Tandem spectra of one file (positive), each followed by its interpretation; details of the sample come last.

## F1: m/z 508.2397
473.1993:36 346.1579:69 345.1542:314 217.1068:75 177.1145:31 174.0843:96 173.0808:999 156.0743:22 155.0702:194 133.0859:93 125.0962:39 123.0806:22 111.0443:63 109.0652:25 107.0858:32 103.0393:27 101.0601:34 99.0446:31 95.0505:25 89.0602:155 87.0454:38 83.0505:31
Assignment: C22H38NO12+; most likely C22H34O12 as [M+NH4]+. No structure assigned. Likely class: Carboxylic acids and derivatives. Eluted at 3.7 min.
Structure candidates for C22H34O12 [M+NH4]+, most likely first: O=C(O)CCCCC(=O)OCCOC(=O)CCCCC(=O)OCCOC(=O)CCCCC(=O)O (in silico) 19%; bis[2-[2-(4-oxobutanoyloxy)ethoxy]ethyl] hexanedioate, O=CCCC(=O)OCCOCCOC(=O)CCCCC(=O)OCCOCCOC(=O)CCC=O 3%; other 78%
Peaks: 89.0602 C4H9O2+; 111.0443 C6H7O2+; 155.0702 C8H11O3+; 173.0808 C8H13O4+; 217.1068 C10H17O5+; 345.1542 C16H25O8+

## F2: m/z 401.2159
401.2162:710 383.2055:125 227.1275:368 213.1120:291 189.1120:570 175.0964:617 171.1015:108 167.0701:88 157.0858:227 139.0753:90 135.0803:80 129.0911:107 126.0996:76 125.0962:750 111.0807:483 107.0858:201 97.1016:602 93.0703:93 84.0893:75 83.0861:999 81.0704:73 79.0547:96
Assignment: Ion formula probably C20H33O8+. Eluted at 3.8 min.
Peaks: 79.0547 C6H7+; 81.0704 C6H9+; 83.0861 C6H11+; 93.0703 C7H9+; 97.1016 C7H13+; 107.0858 C8H11+; 111.0807 C7H11O+; 129.0911 C7H13O2+; 139.0753 C8H11O2+; 157.0858 C8H13O3+; 167.0701 C9H11O3+; 171.1015 C9H15O3+; 175.0964 C8H15O4+; 189.1120 C9H17O4+; 213.1120 C11H17O4+; 227.1275 C12H19O4+; 383.2055 C20H31O7+ (loss of H2O); 401.2162 C20H33O8+ (precursor)

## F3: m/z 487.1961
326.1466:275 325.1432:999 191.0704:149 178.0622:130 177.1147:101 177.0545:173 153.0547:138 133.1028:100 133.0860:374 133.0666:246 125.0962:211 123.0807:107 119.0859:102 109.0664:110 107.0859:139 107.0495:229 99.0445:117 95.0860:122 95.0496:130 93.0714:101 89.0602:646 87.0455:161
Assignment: Ion formula probably C26H31O9+. A better scan would help confirm this. Eluted at 3.8 min.
Peaks: 89.0602 C4H9O2+; 95.0496 C6H7O+; 95.0860 C7H11+; 99.0445 C5H7O2+; 107.0495 C7H7O+; 107.0859 C8H11+; 119.0859 C9H11+; 153.0547 C8H9O3+; 177.0545 C10H9O3+; 178.0622 C10H10O3+•; 191.0704 C11H11O3+; 325.1432 C20H21O4+

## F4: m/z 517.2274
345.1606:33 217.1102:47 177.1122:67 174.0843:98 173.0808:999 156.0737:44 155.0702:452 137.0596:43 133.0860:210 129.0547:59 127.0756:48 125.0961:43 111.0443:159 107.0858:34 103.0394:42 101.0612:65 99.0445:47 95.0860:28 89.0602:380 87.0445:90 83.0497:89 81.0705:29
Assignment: C24H37O12+; most likely C24H36O12 as [M+H]+. No structure assigned. Eluted at 3.8 min.
Structure candidates for C24H36O12 [M+H]+, most likely first: O=C1CCCCC(=O)OCCOC(=O)CCCCC(=O)OCCOC(=O)CCCCC(=O)OCCO1 (in silico) 20%; other 80%
Peaks: 83.0497 C5H7O+; 87.0445 C4H7O2+; 89.0602 C4H9O2+; 99.0445 C5H7O2+; 103.0394 C4H7O3+; 111.0443 C6H7O2+; 127.0756 C7H11O2+; 129.0547 C6H9O3+; 137.0596 C8H9O2+; 155.0702 C8H11O3+; 173.0808 C8H13O4+; 177.1122 C8H17O4+

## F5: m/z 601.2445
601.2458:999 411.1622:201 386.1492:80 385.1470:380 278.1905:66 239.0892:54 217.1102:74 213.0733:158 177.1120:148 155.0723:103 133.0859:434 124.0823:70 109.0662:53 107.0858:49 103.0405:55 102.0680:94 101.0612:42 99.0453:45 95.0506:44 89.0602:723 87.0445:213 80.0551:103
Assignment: C26H42NaO14+; most likely C26H42O14 as [M+Na]+. No structure assigned. Eluted at 3.8 min.
Peaks: 87.0445 C4H7O2+; 89.0602 C4H9O2+; 107.0858 C8H11+; 177.1120 C8H17O4+; 213.0733 C8H14NaO5+; 239.0892 C10H16NaO5+; 385.1470 C16H26NaO9+; 411.1622 C18H28NaO9+; 601.2458 C26H42NaO14+ (precursor)

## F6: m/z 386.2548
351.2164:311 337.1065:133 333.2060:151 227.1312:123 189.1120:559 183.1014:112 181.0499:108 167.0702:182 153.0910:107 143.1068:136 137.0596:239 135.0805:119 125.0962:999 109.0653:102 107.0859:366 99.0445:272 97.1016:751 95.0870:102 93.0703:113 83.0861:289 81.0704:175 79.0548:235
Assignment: Ion formula probably C20H36NO6+. Eluted at 3.8 min.
Peaks: 79.0548 C6H7+; 81.0704 C6H9+; 83.0861 C6H11+; 93.0703 C7H9+; 97.1016 C7H13+; 99.0445 C5H7O2+; 107.0859 C8H11+; 109.0653 C7H9O+; 137.0596 C8H9O2+; 143.1068 C8H15O2+; 153.0910 C9H13O2+; 167.0702 C9H11O3+; 181.0499 C9H9O4+; 183.1014 C10H15O3+; 189.1120 C9H17O4+; 333.2060 C20H29O4+ (loss of 2 H2O + NH3); 351.2164 C20H31O5+ (loss of H2O + NH3)

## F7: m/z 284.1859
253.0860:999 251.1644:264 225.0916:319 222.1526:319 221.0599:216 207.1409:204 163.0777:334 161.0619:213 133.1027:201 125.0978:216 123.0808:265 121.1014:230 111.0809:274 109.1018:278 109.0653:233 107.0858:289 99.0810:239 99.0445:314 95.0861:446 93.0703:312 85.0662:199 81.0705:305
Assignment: C15H26NO4+; most likely C15H22O4 as [M+NH4]+. No structure assigned. Some main peaks are unassigned, so the spectrum may be mixed. Eluted at 3.8 min.

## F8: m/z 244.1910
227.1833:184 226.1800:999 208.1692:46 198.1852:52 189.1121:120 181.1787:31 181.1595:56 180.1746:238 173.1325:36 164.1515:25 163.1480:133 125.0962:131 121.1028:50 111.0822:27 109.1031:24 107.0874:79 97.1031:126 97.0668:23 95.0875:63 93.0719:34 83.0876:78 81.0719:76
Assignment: [M+H]+ of C13H25NO3; probably N-Undecanoylglycine, CCCCCCCCCCC(=O)NCC(=O)O or a near isomer. A better scan would help confirm this. Eluted at 3.8 min.
Structure candidates for C13H25NO3 [M+H]+, most likely first: N-Undecanoylglycine, CCCCCCCCCCC(=O)NCC(=O)O 71%; other 29%
Peaks: 163.1480 C12H19+ (loss of CH7NO3); 180.1746 C12H22N+ (loss of CH2O2 + H2O); 181.1595 C12H21O+ (loss of CH5NO2); 198.1852 C12H24NO+ (loss of CH2O2); 208.1692 C13H22NO+ (loss of 2 H2O); 226.1800 C13H24NO2+ (loss of H2O)

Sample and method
Listed for the study as a whole: Homo sapiens, environmental samples
MS platform: Orbitrap (Q-Exactive)
Preparation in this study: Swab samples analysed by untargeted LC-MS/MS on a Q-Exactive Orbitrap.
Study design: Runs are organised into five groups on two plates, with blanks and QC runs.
Material: swab
Repository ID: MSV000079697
